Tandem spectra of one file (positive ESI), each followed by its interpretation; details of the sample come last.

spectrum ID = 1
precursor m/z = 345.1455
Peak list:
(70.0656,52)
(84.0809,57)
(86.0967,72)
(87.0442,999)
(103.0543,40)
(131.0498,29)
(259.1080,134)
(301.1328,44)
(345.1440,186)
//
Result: Tentative composition C18H21N2O5+. Confidence 0.55. Eluted at 512 s.
Fragment ions: 70.0656 C4H8N+; 84.0809 C5H10N+; 86.0967 C5H12N+; 87.0442 C4H7O2+; 103.0543 C8H7+; 259.1080 C14H15N2O3+ (C4H6O2 lost); 345.1440 precursor

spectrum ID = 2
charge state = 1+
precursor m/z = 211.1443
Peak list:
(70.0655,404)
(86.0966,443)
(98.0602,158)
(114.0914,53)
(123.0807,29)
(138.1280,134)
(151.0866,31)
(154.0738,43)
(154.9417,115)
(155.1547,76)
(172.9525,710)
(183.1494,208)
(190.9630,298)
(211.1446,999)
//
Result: Ion formula C11H19N2O2+; adduct and structure open. Class: Carboxylic acids and derivatives. Confidence 1.00. Eluted at 519 s.
Fragment ions: 70.0655 C4H8N+; 86.0966 C5H12N+; 98.0602 C5H8NO+; 114.0914 C6H12NO+ (C5H7NO lost); 123.0807 C8H11O+ (C3H8N2O lost); 138.1280 C9H16N+ (C2H3NO2 lost); 151.0866 C8H11N2O+ (C3H8O lost); 155.1547 C9H19N2+ (C2O2 lost); 183.1494 C10H19N2O+ (CO lost); 211.1446 precursor

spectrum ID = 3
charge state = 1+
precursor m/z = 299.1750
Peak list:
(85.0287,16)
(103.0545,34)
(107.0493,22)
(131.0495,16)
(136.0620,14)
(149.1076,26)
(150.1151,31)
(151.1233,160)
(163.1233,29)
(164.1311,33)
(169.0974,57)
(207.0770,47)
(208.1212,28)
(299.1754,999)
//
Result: Low-mass fragments fit 169.0974 C8H13N2O2+, 163.1233 C10H15N2+, 151.1233 C9H15N2+, 149.1076 C9H13N2+, 136.0620 C5H6N5+, 107.0493 C7H7O+, 103.0545 C8H7+, 85.0287 C4H5O2+. Formula candidates: C18H23N2O2+ (score 0.45, explains 89%). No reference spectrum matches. Eluted at 520 s.

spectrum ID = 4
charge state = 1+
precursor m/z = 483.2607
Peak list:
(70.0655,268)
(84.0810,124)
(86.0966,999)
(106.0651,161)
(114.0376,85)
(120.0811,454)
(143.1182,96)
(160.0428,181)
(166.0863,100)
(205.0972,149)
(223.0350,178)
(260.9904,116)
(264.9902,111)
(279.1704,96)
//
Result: Low-mass fragments fit 143.1182 C7H15N2O+, 120.0811 C8H10N+, 106.0651 C7H8N+, 86.0966 C5H12N+, 84.0810 C5H10N+, 70.0655 C4H8N+. No confident formula. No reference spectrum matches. Eluted at 521 s.

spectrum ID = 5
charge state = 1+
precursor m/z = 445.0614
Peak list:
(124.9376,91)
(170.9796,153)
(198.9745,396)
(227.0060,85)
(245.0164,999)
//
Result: No confident formula. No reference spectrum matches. Eluted at 524 s.

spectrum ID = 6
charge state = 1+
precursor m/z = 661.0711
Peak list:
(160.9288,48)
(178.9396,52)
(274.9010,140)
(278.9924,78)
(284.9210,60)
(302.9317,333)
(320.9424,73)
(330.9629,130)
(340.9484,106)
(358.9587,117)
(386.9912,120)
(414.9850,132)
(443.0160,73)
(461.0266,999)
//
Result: Likely inorganic or metal-containing ion. Confidence 0.80. Eluted at 525 s.

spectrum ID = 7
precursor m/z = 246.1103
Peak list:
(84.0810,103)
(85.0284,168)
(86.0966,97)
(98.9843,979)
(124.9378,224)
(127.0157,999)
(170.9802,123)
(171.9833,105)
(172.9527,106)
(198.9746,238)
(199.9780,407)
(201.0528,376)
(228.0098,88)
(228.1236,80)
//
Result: Tentative composition C7H21NO6P+. Confidence 0.53. Eluted at 529 s.
Fragment ions: 84.0810 C5H10N+; 85.0284 C4H5O2+; 86.0966 C5H12N+; 98.9843 H4O4P+; 127.0157 C2H8O4P+; 201.0528 C5H14O6P+ (C2H7N lost)

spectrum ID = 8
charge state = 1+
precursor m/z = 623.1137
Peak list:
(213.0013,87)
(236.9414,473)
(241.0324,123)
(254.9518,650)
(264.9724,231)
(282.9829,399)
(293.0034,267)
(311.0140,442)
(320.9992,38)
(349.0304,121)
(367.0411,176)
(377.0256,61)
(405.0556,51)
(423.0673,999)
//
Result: Formula candidates: C25H29NaO15P+ (score 0.18, explains 100%). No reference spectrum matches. Eluted at 531 s.

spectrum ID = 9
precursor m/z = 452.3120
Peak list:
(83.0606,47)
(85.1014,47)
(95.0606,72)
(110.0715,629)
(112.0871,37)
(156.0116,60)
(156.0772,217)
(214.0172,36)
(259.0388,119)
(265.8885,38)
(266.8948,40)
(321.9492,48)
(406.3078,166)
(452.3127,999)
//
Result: Ion C24H42N3O5+, likely [M+H]+ of C24H41N3O5; structure open. Confidence 0.87. Eluted at 531 s.
Possible structures for C24H41N3O5 [M+H]+ (probability): O=C(O)CCCCCCCCCCCCCCCCC(=O)NC(Cc1cnc[nH]1)C(=O)O (in silico): 0.11; not listed: 0.89
Fragment ions: 83.0606 C4H7N2+; 85.1014 C6H13+; 95.0606 C5H7N2+; 110.0715 C5H8N3+; 112.0871 C5H10N3+; 156.0772 C6H10N3O2+; 406.3078 C23H40N3O3+ (CH2O2 lost); 452.3127 precursor

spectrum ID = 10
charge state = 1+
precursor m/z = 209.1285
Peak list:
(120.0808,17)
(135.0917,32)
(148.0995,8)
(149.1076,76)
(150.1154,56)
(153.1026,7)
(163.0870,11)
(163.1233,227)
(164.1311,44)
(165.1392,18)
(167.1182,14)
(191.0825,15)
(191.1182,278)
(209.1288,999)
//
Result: Tentative composition C11H17N2O2+. This spectrum alone may not be enough to confirm it. Confidence 0.84. Eluted at 534 s.
Fragment ions: 120.0808 C8H10N+ (C3H7NO2 lost); 135.0917 C8H11N2+ (C3H6O2 lost); 149.1076 C9H13N2+ (C2H4O2 lost); 150.1154 C9H14N2+•; 163.0870 C9H11N2O+ (C2H6O lost); 163.1233 C10H15N2+ (CH2O2 lost); 164.1311 C10H16N2+•; 165.1392 C10H17N2+ (CO2 lost); 167.1182 C9H15N2O+ (C2H2O lost); 191.1182 C11H15N2O+ (H2O lost); 209.1288 precursor

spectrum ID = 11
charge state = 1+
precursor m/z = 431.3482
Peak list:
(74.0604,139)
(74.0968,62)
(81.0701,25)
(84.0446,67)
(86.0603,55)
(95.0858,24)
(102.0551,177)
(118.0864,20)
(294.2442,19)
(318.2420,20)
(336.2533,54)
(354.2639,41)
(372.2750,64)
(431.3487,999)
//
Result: Tentative composition C23H47N2O5+. Confidence 0.79. Eluted at 534 s.
Fragment ions: 74.0604 C3H8NO+; 74.0968 C4H12N+; 81.0701 C6H9+; 84.0446 C4H6NO+; 86.0603 C4H8NO+; 95.0858 C7H11+; 102.0551 C4H8NO2+; 118.0864 C5H12NO2+; 318.2420 C20H32NO2+; 336.2533 C20H34NO3+ (C3H13NO2 lost); 354.2639 C20H36NO4+ (C3H11NO lost); 372.2750 C20H38NO5+ (C3H9N lost); 431.3487 precursor

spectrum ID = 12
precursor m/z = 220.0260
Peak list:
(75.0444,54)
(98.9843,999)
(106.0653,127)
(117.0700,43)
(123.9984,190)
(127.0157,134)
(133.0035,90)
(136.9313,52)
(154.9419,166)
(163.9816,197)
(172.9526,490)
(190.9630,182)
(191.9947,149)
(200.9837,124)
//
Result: Neutral losses: C2H4 to 191.9947. Low-mass fragments fit 75.0444 C3H7O2+. No confident formula. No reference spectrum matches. Eluted at 535 s.

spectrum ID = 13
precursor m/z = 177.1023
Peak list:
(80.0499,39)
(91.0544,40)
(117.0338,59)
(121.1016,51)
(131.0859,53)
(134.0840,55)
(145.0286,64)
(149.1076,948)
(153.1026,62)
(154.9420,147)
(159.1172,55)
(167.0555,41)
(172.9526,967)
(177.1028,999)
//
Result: Tentative composition C10H13N2O+. Eluted at 536 s.

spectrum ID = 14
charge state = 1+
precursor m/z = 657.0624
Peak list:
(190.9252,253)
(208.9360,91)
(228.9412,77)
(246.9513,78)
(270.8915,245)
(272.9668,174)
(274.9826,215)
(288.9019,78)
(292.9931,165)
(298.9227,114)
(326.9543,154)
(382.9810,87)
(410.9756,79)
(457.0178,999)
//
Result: Likely inorganic or metal-containing ion. Confidence 0.80. Eluted at 537 s.

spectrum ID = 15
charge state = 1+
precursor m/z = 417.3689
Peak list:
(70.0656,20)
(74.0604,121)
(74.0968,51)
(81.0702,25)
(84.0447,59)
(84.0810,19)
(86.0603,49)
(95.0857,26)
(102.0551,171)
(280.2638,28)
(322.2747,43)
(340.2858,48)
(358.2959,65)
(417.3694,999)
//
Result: Tentative composition C23H49N2O4+. Confidence 0.66. Eluted at 539 s.
Fragment ions: 70.0656 C4H8N+; 74.0604 C3H8NO+; 74.0968 C4H12N+; 81.0702 C6H9+; 84.0447 C4H6NO+; 84.0810 C5H10N+; 86.0603 C4H8NO+; 95.0857 C7H11+; 102.0551 C4H8NO2+; 322.2747 C20H36NO2+ (C3H13NO2 lost); 340.2858 C20H38NO3+ (C3H11NO lost); 358.2959 C20H40NO4+ (C3H9N lost); 417.3694 precursor

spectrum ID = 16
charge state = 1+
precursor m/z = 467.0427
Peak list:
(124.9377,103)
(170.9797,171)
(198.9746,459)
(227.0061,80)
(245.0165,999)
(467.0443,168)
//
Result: Formula candidates: C15H19N2O11S2+ (score 0.45, explains 89%). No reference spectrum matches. Eluted at 539 s.

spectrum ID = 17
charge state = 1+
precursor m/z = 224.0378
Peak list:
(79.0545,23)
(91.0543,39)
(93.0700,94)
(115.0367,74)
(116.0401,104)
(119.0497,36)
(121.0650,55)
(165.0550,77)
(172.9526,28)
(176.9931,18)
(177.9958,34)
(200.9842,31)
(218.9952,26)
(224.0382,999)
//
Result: Neutral losses: C2H6O to 177.9958. Low-mass fragments fit 121.0650 C8H9O+, 93.0700 C7H9+, 91.0543 C7H7+, 79.0545 C6H7+. No confident formula. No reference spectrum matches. Eluted at 546 s.

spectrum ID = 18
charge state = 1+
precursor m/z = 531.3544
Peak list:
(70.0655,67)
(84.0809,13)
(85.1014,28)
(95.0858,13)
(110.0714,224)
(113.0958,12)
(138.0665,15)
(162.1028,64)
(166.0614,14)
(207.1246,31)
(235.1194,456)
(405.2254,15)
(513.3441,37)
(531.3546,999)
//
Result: Low-mass fragments fit 162.1028 C9H12N3+, 110.0714 C5H8N3+, 85.1014 C6H13+, 70.0655 C4H8N+. Formula candidates: C29H47N4O5+ (score 0.47, explains 95%). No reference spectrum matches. Eluted at 550 s.

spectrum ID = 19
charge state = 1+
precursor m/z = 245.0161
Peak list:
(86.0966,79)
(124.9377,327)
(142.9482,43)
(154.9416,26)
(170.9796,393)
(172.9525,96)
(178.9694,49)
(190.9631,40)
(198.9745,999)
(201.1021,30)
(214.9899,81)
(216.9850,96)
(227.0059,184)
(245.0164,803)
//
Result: Likely inorganic or metal-containing ion. Confidence 0.80. Eluted at 551 s.

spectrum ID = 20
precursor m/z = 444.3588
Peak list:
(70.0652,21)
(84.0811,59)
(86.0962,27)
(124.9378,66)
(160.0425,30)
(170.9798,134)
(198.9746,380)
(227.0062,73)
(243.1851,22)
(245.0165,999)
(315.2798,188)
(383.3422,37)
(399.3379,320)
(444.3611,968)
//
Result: Neutral losses: CH3NO to 399.3379. Low-mass fragments fit 84.0811 C5H10N+. No confident formula. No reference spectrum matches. Eluted at 558 s.

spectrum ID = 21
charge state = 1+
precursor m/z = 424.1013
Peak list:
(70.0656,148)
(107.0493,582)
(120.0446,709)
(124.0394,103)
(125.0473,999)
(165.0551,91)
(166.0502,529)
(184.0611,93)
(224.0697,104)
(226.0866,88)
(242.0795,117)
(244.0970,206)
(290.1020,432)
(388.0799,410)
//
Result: Neutral losses: 2 H2O to 388.0799. Low-mass fragments fit 124.0394 C6H6NO2+, 107.0493 C7H7O+, 70.0656 C4H8N+. Formula candidates: C20H19NNaO8+ (score 0.44, explains 96%); C14H22N3O10S+ (score 0.15, explains 100%). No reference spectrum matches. Eluted at 560 s.

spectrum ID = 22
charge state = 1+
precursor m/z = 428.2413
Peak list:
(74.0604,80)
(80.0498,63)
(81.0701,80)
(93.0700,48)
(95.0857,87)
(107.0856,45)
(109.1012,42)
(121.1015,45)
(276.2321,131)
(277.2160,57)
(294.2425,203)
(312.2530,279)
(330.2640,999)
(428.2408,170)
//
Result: Neutral losses: H3PO4 to 330.2640. Low-mass fragments fit 95.0857 C7H11+, 81.0701 C6H9+, 80.0498 C5H6N+, 74.0604 C3H8NO+. Formula candidates: C20H39KNO6+ (score 0.09, explains 100%). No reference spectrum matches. Eluted at 568 s.

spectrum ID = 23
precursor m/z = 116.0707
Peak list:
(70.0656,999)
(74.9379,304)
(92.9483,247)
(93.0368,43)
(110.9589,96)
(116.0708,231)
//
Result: [M+H]+ of C5H9NO2; probably Proline, O=C(O)C1CCCN1 or a near isomer. Class: Carboxylic acids and derivatives. Confidence 0.87. Eluted at 577 s.
Possible structures for C5H9NO2 [M+H]+ (probability): Proline, O=C(O)C1CCCN1: 0.48; not listed: 0.52
Fragment ions: 70.0656 C4H8N+ (CH2O2 lost); 116.0708 precursor

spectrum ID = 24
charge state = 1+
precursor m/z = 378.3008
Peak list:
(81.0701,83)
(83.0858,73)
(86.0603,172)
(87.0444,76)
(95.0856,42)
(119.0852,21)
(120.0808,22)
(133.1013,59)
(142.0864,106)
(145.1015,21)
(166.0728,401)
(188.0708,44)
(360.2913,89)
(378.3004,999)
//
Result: Tentative composition C23H40NO3+. Confidence 0.81. Eluted at 587 s.
Fragment ions: 81.0701 C6H9+; 83.0858 C6H11+; 86.0603 C4H8NO+; 87.0444 C4H7O2+; 95.0856 C7H11+; 119.0852 C9H11+; 120.0808 C8H10N+; 133.1013 C10H13+; 142.0864 C7H12NO2+; 145.1015 C11H13+; 360.2913 C23H38NO2+ (H2O lost); 378.3004 precursor

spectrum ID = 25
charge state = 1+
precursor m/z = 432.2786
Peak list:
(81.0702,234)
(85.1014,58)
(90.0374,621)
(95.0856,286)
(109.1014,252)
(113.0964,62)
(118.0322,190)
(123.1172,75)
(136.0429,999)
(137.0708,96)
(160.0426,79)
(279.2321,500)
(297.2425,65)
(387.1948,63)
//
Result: Formula candidates: C22H42NO5S+ (score 0.88, explains 93%). The first would be C22H41NO5S as [M+H]+. Assuming C22H42NO5S+: fragment formulas: 297.2425 C18H33O3+, 279.2321 C18H31O2+, 160.0426 C6H10NO2S+, 136.0429 C4H10NO2S+, 123.1172 C9H15+, 118.0322 C4H8NOS+, 113.0964 C7H13O+, 109.1014 C8H13+, 95.0856 C7H11+, 90.0374 C3H8NS+, 85.1014 C6H13+, 81.0702 C6H9+. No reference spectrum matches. Eluted at 595 s.

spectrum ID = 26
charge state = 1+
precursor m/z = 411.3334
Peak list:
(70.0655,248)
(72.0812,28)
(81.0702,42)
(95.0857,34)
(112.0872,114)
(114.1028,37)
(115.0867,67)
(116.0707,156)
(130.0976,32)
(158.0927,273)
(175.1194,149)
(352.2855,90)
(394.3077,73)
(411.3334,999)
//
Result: Tentatively the lipid FA 16:1 amide of arginine (C22H42N4O3, [M+H]+). Confidence 0.79. Eluted at 599 s.
Fragment ions: 70.0655 C4H8N+; 72.0812 C4H10N+; 81.0702 C6H9+; 95.0857 C7H11+; 112.0872 C5H10N3+; 114.1028 C5H12N3+; 115.0867 C5H11N2O+; 116.0707 C5H10NO2+; 130.0976 C5H12N3O+; 158.0927 C6H12N3O2+; 175.1194 C6H15N4O2+; 352.2855 C21H38NO3+ (CH5N3 lost); 394.3077 C22H40N3O3+ (NH3 lost); 411.3334 precursor

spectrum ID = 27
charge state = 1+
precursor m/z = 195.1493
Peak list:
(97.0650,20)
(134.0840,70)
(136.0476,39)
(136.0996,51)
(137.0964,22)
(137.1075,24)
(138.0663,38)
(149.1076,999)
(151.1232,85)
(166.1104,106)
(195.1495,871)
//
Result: Tentative composition C11H19N2O+. Confidence 0.87. Eluted at 601 s.
Fragment ions: 149.1076 C9H13N2+ (C2H6O lost); 151.1232 C9H15N2+ (C2H4O lost); 166.1104 C9H14N2O+•; 195.1495 precursor

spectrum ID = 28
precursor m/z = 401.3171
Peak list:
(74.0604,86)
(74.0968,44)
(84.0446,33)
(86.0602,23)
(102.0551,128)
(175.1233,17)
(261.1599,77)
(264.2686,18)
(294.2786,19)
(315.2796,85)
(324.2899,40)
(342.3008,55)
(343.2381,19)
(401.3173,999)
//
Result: Formula candidates: C25H41N2O2+ (score 0.56, explains 93%). The first would be C25H40N2O2 as [M+H]+. Assuming C25H41N2O2+: peaks explained: 343.2381 C21H31N2O2+, 324.2899 C20H38NO2+, 315.2796 C21H35N2+, 294.2786 C19H36NO+, 264.2686 C18H34N+, 261.1599 C15H21N2O2+, 175.1233 C11H15N2+, 102.0551 C4H8NO2+, 86.0602 C4H8NO+, 84.0446 C4H6NO+, 74.0968 C4H12N+, 74.0604 C3H8NO+. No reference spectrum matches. Eluted at 602 s.

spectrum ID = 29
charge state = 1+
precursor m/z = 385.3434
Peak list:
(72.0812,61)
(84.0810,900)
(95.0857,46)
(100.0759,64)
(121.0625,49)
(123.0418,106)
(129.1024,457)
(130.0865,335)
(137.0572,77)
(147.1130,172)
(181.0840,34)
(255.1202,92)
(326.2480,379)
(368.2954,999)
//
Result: Ion formula C22H45N2O3+; adduct and structure open. Class: Carboxylic acids and derivatives. Confidence 0.99. Eluted at 616 s.
Fragment ions: 72.0812 C4H10N+; 84.0810 C5H10N+; 95.0857 C7H11+; 100.0759 C5H10NO+; 129.1024 C6H13N2O+; 130.0865 C6H12NO2+; 147.1130 C6H15N2O2+

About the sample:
Organism: Penicillium
Instrument: Q Exactive
Preparation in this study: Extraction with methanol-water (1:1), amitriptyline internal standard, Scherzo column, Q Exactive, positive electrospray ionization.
Extract: methanol-water (1:1)
Material: fungal Mycelia
Time: 24 h
Method: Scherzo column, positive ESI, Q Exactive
Project: Tomato Endophyte Positive Mode
Accession: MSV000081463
